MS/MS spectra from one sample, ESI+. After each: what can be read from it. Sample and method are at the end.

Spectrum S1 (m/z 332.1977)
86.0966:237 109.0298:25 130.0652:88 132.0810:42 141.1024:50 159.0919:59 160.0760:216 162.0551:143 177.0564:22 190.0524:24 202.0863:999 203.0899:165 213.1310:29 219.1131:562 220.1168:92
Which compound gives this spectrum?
Tentatively COC(=O)C(Cc1c[nH]c2ccccc12)NC(=O)C(N)CC(C)C or a related isomer (C18H25N3O3, [M+H]+). Class: Carboxylic acids and derivatives. RT 180 s.
Possible structures for C18H25N3O3 [M+H]+ (probability): COC(=O)C(Cc1c[nH]c2ccccc12)NC(=O)C(N)CC(C)C, p=0.59 | CCC(C)C(N)C(=O)NC(Cc1c[nH]c2ccccc12)C(=O)OC, p=0.18 | other, p=0.23

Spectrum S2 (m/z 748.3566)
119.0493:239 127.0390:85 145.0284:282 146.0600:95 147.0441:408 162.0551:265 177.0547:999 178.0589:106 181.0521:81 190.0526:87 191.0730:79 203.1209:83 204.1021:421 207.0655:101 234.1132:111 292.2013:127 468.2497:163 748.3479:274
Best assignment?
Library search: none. No formula scored well. RT 180 s.

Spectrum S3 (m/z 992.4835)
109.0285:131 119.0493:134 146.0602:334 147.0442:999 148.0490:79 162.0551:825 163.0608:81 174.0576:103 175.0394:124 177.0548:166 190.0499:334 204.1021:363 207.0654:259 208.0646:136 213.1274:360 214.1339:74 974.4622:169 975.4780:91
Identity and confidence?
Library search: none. No formula scored well. RT 187 s.

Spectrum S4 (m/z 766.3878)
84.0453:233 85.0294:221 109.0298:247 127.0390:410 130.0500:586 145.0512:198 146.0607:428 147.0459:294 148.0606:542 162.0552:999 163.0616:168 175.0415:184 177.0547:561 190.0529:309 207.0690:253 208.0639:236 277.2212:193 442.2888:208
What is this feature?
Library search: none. No formula scored well. Small ions: 130.0500 C5H8NO3+, 85.0294 C4H5O2+, 84.0453 C4H6NO+. RT 194 s.

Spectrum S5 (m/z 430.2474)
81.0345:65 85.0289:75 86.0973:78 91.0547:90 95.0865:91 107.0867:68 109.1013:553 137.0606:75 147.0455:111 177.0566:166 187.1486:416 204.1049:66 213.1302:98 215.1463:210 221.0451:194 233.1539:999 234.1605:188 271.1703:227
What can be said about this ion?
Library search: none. No formula scored well. Small ions: 109.1013 C8H13+, 95.0865 C7H11+, 91.0547 C7H7+. RT 208 s.

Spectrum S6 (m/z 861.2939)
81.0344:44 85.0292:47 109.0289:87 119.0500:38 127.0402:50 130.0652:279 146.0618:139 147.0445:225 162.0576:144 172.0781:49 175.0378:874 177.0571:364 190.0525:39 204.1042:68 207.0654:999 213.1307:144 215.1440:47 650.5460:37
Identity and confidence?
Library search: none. No formula scored well. Small ions: 130.0652 C9H8N+, 109.0289 C6H5O2+. RT 224 s.

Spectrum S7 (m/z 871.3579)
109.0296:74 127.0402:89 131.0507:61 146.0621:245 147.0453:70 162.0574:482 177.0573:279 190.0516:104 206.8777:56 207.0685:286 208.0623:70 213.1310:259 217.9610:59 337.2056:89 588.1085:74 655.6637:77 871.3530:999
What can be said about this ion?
Best ion formula, uncertain: C47H52N4NaO11+. Another ion of the same compound would help confirm this. RT 227 s.

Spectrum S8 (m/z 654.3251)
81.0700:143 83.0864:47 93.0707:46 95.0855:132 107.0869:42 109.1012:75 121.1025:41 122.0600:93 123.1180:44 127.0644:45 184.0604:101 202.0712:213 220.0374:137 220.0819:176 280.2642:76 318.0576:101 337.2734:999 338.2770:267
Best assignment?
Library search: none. No formula scored well. Small ions: 109.1012 C8H13+, 95.0855 C7H11+, 81.0700 C6H9+. RT 296 s.

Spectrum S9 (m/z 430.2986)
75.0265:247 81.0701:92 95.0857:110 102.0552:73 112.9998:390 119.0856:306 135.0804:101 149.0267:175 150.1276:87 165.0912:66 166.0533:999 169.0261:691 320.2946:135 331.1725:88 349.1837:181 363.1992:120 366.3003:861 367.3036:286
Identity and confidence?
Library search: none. No formula scored well. Small ions: 119.0856 C9H11+, 95.0857 C7H11+, 81.0701 C6H9+. RT 325 s.

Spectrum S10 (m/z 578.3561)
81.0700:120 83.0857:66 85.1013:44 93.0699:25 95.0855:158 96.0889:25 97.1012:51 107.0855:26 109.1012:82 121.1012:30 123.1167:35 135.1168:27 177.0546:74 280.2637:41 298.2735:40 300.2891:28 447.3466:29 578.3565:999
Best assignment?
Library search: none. No formula scored well. Small ions: 109.1012 C8H13+, 95.0855 C7H11+, 81.0700 C6H9+. RT 331 s.

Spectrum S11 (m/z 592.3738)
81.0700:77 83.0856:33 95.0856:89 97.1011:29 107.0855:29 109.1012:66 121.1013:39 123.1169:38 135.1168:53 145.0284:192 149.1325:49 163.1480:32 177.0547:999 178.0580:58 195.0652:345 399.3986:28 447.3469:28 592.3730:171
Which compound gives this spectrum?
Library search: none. No formula scored well. Small ions: 109.1012 C8H13+, 95.0856 C7H11+, 81.0700 C6H9+. RT 332 s.

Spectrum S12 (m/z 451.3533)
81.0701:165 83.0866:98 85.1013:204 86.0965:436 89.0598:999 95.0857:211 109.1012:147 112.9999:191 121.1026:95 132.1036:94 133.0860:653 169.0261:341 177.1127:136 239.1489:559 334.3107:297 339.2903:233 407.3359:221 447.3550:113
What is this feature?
C26H47N2O4+; most likely C26H46N2O4 as [M+H]+. No structure assigned. Class: Carboxylic acids and derivatives. A better scan would help confirm this. RT 337 s.

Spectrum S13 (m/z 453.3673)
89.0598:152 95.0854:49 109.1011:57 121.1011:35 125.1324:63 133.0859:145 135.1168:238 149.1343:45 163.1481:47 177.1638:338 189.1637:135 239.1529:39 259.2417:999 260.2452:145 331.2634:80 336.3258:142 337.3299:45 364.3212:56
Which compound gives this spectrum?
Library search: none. No formula scored well. Small ions: 135.1168 C10H15+, 125.1324 C9H17+, 89.0598 C4H9O2+. RT 344 s.

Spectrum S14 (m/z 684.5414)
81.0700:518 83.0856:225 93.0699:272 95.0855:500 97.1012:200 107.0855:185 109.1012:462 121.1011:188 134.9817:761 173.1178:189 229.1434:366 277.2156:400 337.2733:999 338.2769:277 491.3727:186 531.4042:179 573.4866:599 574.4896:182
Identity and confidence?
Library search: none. No formula scored well. Small ions: 109.1012 C8H13+, 95.0855 C7H11+, 81.0700 C6H9+. RT 348 s.

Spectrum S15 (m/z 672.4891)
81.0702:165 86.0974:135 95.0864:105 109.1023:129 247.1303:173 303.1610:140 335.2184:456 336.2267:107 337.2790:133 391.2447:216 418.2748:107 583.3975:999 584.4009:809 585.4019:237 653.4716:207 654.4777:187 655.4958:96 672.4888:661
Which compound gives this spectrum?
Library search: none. No formula scored well. Precursor loses H2O to 654.4777. Small ions: 95.0864 C7H11+, 86.0974 C5H12N+, 81.0702 C6H9+. RT 376 s.

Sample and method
Source: Zea mays
Instrument: Q-Exactive
Preparation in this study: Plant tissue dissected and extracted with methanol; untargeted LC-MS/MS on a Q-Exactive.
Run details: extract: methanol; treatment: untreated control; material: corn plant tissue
Study: Corn-Bacillus Interaction V
Repository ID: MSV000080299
